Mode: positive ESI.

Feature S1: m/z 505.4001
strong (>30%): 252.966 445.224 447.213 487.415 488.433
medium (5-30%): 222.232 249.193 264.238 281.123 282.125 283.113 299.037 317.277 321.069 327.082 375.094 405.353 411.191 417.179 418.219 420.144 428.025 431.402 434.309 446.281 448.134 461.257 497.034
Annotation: Tentative composition C30H53N2O4+. A better scan would help confirm this. Some main peaks are unassigned, so the spectrum may be mixed. Eluted at 26.4 min.

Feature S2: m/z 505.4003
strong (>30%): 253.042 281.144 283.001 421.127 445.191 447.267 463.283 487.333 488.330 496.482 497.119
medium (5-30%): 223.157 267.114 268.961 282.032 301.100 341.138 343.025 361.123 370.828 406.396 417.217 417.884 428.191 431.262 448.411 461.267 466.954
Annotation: Tentative composition C30H53N2O4+. A better scan would help confirm this. Some main peaks are unassigned, so the spectrum may be mixed. Eluted at 26.6 min.

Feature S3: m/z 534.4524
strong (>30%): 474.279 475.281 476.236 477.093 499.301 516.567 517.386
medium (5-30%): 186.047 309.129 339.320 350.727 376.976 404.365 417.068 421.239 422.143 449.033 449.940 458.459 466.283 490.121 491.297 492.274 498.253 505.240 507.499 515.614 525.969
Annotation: Tentative composition C33H60NO4+. A better scan would help confirm this. Eluted at 26.6 min.

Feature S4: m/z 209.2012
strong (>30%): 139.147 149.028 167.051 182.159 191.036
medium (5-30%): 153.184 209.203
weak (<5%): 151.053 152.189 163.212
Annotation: Ion formula C13H25N2+; adduct and structure open. A better scan would help confirm this. Some main peaks are unassigned, so the spectrum may be mixed. Eluted at 26.7 min.

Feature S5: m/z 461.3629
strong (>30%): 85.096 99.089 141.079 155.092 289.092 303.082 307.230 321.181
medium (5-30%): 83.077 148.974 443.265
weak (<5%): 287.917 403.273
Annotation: Tentative composition C29H49O4+. A better scan would help confirm this. Some main peaks are unassigned, so the spectrum may be mixed. Eluted at 26.8 min.

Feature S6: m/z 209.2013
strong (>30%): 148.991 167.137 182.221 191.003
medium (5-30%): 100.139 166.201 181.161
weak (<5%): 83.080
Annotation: Ion formula C13H25N2+; adduct and structure open. A better scan would help confirm this. Some main peaks are unassigned, so the spectrum may be mixed. Eluted at 26.9 min.

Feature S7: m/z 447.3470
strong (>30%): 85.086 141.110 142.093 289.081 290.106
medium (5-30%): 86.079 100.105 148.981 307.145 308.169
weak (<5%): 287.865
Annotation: Tentative composition C28H47O4+. A better scan would help confirm this. Some main peaks are unassigned, so the spectrum may be mixed. Eluted at 26.9 min.

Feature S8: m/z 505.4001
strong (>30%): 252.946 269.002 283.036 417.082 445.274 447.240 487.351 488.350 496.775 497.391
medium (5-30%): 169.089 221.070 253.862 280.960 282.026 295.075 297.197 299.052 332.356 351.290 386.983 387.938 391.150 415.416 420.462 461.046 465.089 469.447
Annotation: Tentative composition C30H53N2O4+. A better scan would help confirm this. Some main peaks are unassigned, so the spectrum may be mixed. Eluted at 26.9 min.

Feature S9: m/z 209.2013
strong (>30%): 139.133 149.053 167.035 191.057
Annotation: Ion formula C13H25N2+; adduct and structure open. A better scan would help confirm this. Some main peaks are unassigned, so the spectrum may be mixed. Eluted at 27.0 min.

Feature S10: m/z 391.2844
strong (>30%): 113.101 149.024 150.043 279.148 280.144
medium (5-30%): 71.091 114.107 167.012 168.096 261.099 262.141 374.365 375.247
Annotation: Tentative composition C24H39O4+. Some main peaks are unassigned, so the spectrum may be mixed. Eluted at 27.0 min.

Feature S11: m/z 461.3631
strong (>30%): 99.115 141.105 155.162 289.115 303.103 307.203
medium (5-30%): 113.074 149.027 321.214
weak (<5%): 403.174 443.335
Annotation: Tentative composition C29H49O4+. This ion alone may not settle the call. Some main peaks are unassigned, so the spectrum may be mixed. Eluted at 27.2 min.

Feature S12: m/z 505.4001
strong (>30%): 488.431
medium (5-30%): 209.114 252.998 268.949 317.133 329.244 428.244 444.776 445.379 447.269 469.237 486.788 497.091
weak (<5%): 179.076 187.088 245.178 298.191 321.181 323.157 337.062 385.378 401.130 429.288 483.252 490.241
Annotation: Tentative composition C30H53N2O4+. A better scan would help confirm this. Some main peaks are unassigned, so the spectrum may be mixed. Eluted at 27.2 min.

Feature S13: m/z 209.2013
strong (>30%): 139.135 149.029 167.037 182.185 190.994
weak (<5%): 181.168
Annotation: Ion formula C13H25N2+; adduct and structure open. A better scan would help confirm this. Some main peaks are unassigned, so the spectrum may be mixed. Eluted at 27.3 min.

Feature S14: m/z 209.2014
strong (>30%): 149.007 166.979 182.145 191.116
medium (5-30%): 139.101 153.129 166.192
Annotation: Ion formula C13H25N2+; adduct and structure open. A better scan would help confirm this. Some main peaks are unassigned, so the spectrum may be mixed. Eluted at 27.5 min.

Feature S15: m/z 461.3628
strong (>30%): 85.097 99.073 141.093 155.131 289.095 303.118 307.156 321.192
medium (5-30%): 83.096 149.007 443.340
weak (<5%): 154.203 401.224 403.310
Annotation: Tentative composition C29H49O4+. A better scan would help confirm this. Some main peaks are unassigned, so the spectrum may be mixed. Eluted at 27.6 min.

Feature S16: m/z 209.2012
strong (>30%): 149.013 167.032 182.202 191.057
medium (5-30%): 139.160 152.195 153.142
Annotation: Ion formula C13H25N2+; adduct and structure open. A better scan would help confirm this. Some main peaks are unassigned, so the spectrum may be mixed. Eluted at 27.8 min.

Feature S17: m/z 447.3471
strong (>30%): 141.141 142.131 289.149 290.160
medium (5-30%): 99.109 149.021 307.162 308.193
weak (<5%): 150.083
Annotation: Tentative composition C28H47O4+. A better scan would help confirm this. Some main peaks are unassigned, so the spectrum may be mixed. Eluted at 27.9 min.

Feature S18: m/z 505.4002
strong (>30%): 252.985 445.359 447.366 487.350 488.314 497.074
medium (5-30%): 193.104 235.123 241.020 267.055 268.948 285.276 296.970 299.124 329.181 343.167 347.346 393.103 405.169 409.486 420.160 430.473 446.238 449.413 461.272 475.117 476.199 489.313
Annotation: Tentative composition C30H53N2O4+. A better scan would help confirm this. Eluted at 27.9 min.

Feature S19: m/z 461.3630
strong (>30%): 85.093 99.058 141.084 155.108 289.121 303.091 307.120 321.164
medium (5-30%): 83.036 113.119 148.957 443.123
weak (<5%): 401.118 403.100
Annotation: Tentative composition C29H49O4+. This ion alone may not settle the call. Some main peaks are unassigned, so the spectrum may be mixed. Eluted at 27.9 min.

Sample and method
Source: Homo sapiens
Mass spectrometer: LTQ Velos ETD
Clinical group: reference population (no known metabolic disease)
Method: lipidomics LC-MS/MS positive mode
Material: cerebrospinal fluid
Data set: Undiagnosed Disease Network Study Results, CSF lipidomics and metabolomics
